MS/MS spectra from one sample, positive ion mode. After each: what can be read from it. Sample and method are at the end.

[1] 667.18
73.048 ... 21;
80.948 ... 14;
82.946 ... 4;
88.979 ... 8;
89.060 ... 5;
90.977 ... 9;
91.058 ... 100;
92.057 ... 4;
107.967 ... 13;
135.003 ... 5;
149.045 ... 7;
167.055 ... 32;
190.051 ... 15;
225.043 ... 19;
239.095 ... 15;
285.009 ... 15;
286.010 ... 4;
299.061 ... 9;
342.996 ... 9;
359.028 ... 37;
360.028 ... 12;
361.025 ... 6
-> Reads as siloxane background ion. Eluted at 94 s.

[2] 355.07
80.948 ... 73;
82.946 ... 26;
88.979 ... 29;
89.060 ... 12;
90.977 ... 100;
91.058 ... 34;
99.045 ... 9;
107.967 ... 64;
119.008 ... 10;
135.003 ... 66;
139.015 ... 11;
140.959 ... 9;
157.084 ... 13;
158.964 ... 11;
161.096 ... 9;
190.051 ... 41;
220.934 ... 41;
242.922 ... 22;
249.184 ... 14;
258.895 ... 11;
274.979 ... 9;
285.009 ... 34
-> Fragments with one fitting formula: 99.045 C5H7O2+, 89.060 C4H9O2+. Eluted at 89 s.

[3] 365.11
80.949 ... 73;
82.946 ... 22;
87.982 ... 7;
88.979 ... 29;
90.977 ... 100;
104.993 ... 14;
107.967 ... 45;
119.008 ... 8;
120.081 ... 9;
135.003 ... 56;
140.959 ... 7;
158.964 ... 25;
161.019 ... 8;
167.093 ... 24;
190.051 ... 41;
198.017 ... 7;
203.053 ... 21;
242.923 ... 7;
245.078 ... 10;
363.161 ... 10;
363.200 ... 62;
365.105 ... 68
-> Fragments with one fitting formula: 120.081 C8H10N+. Eluted at 93 s.

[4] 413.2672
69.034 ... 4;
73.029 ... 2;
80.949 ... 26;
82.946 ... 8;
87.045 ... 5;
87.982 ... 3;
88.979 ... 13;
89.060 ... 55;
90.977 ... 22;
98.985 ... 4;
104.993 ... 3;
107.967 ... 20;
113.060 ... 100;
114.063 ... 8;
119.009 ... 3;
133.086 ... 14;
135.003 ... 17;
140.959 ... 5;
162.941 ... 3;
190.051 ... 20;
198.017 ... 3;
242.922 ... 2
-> Fragments with one fitting formula: 113.060 C6H9O2+, 89.060 C4H9O2+, 87.045 C4H7O2+. Commonly read as 89.060 (polyethylene glycol unit), though other structures fit. Eluted at 89 s.

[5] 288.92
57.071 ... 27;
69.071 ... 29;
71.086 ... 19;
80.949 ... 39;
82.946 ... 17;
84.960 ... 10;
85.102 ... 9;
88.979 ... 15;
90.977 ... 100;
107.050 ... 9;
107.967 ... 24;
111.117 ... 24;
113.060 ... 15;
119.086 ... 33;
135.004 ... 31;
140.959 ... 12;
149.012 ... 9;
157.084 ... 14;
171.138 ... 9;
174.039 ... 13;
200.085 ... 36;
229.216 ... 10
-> Fragments with one fitting formula: 85.102 C6H13+, 71.086 C5H11+, 69.071 C5H9+. Eluted at 96 s.

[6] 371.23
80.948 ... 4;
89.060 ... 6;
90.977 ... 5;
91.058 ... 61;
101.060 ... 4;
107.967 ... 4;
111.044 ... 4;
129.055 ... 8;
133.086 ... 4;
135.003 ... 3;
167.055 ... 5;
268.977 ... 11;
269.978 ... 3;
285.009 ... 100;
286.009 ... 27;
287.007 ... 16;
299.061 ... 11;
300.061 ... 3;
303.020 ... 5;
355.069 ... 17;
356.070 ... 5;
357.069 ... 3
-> Reads as siloxane background ion. Eluted at 94 s.

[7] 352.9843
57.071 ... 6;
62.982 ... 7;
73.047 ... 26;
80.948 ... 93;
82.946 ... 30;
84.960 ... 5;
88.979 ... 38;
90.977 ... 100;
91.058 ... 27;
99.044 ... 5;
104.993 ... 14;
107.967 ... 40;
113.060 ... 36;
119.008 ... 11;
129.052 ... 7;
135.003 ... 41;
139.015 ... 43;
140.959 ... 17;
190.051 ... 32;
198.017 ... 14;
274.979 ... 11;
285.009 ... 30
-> Fragments with one fitting formula: 113.060 C6H9O2+, 99.044 C5H7O2+. Eluted at 96 s.

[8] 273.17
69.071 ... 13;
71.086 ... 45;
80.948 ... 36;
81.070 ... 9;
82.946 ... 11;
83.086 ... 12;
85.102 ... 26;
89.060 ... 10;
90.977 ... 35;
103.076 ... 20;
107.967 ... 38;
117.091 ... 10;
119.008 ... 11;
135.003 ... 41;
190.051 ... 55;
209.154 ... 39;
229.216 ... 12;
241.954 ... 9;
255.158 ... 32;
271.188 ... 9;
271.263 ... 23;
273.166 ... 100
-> Fragments with one fitting formula: 117.091 C6H13O2+, 103.076 C5H11O2+, 89.060 C4H9O2+, 85.102 C6H13+, 83.086 C6H11+, 81.070 C6H9+, 71.086 C5H11+, 69.071 C5H9+. Commonly read as 89.060 (polyethylene glycol unit), though other structures fit. Eluted at 92 s.

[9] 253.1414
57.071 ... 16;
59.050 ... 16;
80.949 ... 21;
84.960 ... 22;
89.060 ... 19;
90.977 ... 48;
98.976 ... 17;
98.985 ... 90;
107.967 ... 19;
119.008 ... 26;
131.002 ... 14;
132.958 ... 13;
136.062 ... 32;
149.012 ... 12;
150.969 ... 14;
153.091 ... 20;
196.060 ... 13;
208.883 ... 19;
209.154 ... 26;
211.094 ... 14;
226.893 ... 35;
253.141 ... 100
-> Fragments with one fitting formula: 89.060 C4H9O2+, 59.050 C3H7O+. Commonly read as 89.060 (polyethylene glycol unit), though other structures fit. Eluted at 96 s.

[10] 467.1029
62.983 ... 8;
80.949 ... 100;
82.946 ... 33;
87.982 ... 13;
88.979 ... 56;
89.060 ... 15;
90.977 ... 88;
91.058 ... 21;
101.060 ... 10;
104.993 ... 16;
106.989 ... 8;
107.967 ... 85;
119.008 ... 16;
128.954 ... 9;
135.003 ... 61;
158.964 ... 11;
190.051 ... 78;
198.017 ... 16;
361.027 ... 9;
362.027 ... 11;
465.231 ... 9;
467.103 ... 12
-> Fragments with one fitting formula: 101.060 C5H9O2+, 89.060 C4H9O2+. Commonly read as 89.060 (polyethylene glycol unit), though other structures fit. Eluted at 92 s.

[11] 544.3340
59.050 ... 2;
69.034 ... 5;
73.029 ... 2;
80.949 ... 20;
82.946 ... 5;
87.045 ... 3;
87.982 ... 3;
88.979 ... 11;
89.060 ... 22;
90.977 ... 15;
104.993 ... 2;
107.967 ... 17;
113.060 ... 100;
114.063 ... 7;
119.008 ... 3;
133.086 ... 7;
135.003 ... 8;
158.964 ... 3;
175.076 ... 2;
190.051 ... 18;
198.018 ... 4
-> Fragments with one fitting formula: 113.060 C6H9O2+, 89.060 C4H9O2+. Commonly read as 89.060 (polyethylene glycol unit), though other structures fit. Eluted at 95 s.

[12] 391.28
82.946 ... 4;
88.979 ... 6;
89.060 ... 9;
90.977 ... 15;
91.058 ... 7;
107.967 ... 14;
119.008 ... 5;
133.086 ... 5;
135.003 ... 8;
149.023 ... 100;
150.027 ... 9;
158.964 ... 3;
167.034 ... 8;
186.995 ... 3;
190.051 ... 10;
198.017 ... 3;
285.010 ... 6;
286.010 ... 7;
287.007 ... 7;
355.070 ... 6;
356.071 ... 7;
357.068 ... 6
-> Fragments with one fitting formula: 89.060 C4H9O2+. Eluted at 88 s.

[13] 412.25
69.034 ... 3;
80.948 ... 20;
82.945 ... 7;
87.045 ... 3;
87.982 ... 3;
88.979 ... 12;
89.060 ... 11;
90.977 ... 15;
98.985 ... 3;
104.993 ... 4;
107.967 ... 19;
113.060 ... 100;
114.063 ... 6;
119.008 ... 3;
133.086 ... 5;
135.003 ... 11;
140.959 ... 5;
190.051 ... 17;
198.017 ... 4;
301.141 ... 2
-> Fragments with one fitting formula: 113.060 C6H9O2+, 89.060 C4H9O2+. Eluted at 90 s.

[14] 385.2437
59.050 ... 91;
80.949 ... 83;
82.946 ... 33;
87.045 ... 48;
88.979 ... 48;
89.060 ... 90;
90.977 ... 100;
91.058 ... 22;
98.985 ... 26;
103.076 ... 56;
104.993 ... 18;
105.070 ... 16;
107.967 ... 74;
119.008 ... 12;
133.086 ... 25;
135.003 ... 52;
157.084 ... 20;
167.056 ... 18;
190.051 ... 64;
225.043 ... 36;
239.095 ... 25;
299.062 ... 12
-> Fragments with one fitting formula: 105.070 C8H9+, 103.076 C5H11O2+, 89.060 C4H9O2+, 87.045 C4H7O2+, 59.050 C3H7O+. Commonly read as 89.060 (polyethylene glycol unit), though other structures fit. Eluted at 92 s.

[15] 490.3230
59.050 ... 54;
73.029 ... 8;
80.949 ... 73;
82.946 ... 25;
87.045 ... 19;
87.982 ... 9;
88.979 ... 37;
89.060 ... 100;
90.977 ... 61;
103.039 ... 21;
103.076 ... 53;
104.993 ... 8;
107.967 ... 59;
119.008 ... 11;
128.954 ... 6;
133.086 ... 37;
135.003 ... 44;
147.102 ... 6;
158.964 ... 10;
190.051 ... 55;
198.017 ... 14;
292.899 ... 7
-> Fragments with one fitting formula: 147.102 C7H15O3+, 103.076 C5H11O2+, 103.039 C4H7O3+, 89.060 C4H9O2+, 87.045 C4H7O2+, 73.029 C3H5O2+, 59.050 C3H7O+. Commonly read as 89.060 (polyethylene glycol unit), though other structures fit. Eluted at 93 s.

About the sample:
Species: Theonella swinhoei
Acquired on: Q Exactive
Run details: material: whole sponge; strain: yellow chemotype
Data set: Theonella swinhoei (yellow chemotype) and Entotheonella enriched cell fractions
